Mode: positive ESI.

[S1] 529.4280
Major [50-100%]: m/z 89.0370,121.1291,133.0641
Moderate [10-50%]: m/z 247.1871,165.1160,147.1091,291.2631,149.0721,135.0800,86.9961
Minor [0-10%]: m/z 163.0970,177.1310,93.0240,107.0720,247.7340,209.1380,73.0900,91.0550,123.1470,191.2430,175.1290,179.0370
Small ions: 163.0970 C8H11N4+, 135.0800 C9H11O+. RT 148 s.

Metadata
Species: Komagataella phaffii
Instrument: Orbitrap ID-X
Material: yeast cells
Method: reverse phase, positive mode, MSn (MS3) on Orbitrap ID-X
Study: Komagataella phaffii lipids RP IDX
Keywords: yeast, RP, lipids
Repository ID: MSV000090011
